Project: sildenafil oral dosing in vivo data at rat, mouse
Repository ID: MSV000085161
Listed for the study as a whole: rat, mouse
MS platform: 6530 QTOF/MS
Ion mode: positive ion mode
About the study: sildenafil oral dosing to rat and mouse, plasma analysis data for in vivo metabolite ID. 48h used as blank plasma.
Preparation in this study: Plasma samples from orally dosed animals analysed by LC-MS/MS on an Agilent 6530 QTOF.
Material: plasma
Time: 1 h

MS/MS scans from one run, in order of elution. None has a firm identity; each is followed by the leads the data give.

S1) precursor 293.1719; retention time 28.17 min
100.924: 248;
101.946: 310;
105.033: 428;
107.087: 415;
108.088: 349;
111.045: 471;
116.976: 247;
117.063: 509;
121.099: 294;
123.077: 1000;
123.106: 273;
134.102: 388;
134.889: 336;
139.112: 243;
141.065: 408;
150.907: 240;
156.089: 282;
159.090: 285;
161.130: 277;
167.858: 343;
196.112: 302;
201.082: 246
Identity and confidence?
Losses from the precursor: C5H8O4 to 161.130. Low-mass fragments fit 139.112 C9H15O+, 111.045 C6H7O2+.

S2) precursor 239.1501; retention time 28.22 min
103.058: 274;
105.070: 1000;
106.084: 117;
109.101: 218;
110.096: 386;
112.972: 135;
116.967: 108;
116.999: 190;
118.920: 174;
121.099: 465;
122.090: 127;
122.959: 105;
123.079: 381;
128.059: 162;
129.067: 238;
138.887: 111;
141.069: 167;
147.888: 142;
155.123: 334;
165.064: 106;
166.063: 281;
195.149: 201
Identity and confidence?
Tentative composition C11H19N4O2+. This spectrum alone may not be enough to confirm it.

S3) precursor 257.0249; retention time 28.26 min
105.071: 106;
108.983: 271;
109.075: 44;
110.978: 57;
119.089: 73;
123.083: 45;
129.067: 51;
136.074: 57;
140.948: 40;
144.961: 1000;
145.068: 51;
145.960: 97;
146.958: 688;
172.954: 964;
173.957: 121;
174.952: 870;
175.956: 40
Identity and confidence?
Reads as inorganic or metal-containing ion. Confidence 0.80.

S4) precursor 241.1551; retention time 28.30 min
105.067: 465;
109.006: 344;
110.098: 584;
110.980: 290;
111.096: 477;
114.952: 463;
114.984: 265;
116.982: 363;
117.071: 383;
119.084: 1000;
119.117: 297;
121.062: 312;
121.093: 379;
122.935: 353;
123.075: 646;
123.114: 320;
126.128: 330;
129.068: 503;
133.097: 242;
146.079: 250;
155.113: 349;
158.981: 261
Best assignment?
Tentative composition C12H21N2O3+. Much of the strong signal is not assigned to this ion.

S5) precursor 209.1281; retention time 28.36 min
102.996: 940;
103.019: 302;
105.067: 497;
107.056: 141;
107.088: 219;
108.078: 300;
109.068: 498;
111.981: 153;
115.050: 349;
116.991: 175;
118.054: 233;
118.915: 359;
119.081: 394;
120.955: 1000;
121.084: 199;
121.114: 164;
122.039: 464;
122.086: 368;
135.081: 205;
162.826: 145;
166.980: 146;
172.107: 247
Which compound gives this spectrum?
Low-mass fragments fit 135.081 C9H11O+, 115.050 C4H7N2O2+.

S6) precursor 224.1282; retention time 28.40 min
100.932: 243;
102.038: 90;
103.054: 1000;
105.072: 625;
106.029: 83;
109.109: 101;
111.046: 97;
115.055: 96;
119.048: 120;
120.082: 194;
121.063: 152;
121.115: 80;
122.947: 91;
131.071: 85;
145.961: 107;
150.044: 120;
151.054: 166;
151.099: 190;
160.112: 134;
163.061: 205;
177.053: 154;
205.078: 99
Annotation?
Tentative composition C12H18NO3+.

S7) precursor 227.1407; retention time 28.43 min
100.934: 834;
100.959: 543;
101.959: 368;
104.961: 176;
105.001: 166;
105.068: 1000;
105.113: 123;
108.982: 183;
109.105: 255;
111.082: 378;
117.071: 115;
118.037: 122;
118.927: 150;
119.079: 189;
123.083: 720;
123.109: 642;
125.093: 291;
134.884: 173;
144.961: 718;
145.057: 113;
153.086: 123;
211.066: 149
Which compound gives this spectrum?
Low-mass fragments fit 117.071 C9H9+.

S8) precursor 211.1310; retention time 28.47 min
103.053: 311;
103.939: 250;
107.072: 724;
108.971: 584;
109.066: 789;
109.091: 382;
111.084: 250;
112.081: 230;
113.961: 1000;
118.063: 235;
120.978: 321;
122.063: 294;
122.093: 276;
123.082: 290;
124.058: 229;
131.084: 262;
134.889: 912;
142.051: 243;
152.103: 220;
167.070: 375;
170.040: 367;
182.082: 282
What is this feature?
Unassigned.

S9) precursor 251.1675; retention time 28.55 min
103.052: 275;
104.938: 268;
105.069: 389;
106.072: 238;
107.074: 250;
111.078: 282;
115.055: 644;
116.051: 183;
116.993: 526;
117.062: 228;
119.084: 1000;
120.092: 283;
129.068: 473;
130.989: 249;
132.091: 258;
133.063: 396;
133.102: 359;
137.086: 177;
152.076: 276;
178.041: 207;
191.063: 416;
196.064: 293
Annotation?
No confident match or formula.

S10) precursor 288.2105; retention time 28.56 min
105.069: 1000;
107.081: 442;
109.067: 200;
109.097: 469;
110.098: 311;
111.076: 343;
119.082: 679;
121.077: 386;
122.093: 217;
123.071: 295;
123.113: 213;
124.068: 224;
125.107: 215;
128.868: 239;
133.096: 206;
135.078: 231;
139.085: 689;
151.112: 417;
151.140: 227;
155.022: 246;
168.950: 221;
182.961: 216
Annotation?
Low-mass fragments fit 125.107 C7H13N2+.

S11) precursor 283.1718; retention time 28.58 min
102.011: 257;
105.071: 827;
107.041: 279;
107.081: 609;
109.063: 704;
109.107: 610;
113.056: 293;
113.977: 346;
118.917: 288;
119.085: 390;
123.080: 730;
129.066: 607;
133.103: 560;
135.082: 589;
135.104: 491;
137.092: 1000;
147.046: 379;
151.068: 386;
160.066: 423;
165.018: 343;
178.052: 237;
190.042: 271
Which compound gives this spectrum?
Low-mass fragments fit 119.085 C9H11+, 107.081 C3H11N2O2+, 105.071 C8H9+.

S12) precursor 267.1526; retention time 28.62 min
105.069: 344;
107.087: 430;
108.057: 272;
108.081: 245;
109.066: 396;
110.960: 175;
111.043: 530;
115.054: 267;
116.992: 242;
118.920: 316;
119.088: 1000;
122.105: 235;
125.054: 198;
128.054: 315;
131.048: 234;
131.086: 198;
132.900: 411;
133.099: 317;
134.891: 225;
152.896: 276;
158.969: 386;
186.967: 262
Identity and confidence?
Low-mass fragments fit 131.086 C10H11+, 108.081 C7H10N+, 105.069 C8H9+.

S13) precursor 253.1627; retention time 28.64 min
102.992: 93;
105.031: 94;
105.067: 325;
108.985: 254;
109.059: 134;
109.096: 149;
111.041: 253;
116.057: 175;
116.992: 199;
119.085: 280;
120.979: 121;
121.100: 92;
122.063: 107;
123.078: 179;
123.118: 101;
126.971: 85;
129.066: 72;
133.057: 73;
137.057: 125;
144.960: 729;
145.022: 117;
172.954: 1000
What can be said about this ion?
Low-mass fragments fit 129.066 C5H9N2O2+, 119.085 C9H11+.

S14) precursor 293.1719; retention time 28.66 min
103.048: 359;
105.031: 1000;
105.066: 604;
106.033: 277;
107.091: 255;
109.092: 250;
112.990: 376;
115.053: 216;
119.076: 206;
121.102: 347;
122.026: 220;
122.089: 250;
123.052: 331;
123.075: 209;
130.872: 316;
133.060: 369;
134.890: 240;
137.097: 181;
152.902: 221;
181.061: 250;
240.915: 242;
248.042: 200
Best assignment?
Low-mass fragments fit 137.097 C9H13O+, 121.102 C9H13+, 105.066 C3H9N2O2+.

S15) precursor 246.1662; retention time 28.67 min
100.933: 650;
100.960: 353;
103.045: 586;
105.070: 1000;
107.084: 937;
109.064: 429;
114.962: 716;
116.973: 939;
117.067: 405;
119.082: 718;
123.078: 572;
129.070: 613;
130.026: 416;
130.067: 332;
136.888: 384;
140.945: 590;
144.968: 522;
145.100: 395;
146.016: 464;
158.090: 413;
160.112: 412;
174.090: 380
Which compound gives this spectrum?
Not annotated.
